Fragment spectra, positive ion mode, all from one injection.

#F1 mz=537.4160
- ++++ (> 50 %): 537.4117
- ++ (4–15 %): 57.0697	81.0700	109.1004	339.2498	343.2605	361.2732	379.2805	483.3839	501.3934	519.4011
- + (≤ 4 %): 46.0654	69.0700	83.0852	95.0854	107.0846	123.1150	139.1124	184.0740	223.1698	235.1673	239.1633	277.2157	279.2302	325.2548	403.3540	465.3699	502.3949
Losses from the precursor: 2 H2O to 501.3934, 3 H2O to 483.3839. Fragments with one fitting formula: 95.0854 C7H11+, 83.0852 C6H11+, 81.0700 C6H9+, 69.0700 C5H9+, 57.0697 C4H9+, 46.0654 C2H8N+.

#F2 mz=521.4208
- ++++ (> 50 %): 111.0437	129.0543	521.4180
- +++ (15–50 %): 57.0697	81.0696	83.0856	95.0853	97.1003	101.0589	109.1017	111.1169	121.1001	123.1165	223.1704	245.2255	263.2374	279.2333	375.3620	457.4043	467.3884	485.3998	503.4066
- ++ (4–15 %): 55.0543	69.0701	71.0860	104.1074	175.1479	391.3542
Tentative composition C32H57O5+. Another ion of the same compound would help confirm this. Estimated probability 0.67.
Peaks:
55.0543 = C4H7+
57.0697 = C4H9+
69.0701 = C5H9+
71.0860 = C5H11+
81.0696 = C6H9+
83.0856 = C6H11+
95.0853 = C7H11+
97.1003 = C7H13+
101.0589 = C5H9O2+
109.1017 = C8H13+
111.0437 = C6H7O2+
111.1169 = C8H15+
121.1001 = C9H13+
123.1165 = C9H15+
129.0543 = C6H9O3+
175.1479 = C13H19+
245.2255 = C18H29+
263.2374 = C18H31O+
375.3620 = C26H47O+
457.4043 = C31H53O2+
467.3884 = C32H51O2+
485.3998 = C32H53O3+
521.4180 = C32H57O5+ (precursor)

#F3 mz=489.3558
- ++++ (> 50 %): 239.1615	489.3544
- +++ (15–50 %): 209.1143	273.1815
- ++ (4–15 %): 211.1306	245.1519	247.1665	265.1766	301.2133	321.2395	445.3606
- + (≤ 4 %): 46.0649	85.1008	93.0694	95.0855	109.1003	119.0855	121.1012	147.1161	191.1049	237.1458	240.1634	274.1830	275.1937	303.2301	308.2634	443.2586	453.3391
Formula candidates: C28H50NaO5+ (score 0.10, explains 83%).

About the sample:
Organism: Homo sapiens
MS platform: 6545 Q-TOF LC/MS
Dose: 15 uL injection
Project: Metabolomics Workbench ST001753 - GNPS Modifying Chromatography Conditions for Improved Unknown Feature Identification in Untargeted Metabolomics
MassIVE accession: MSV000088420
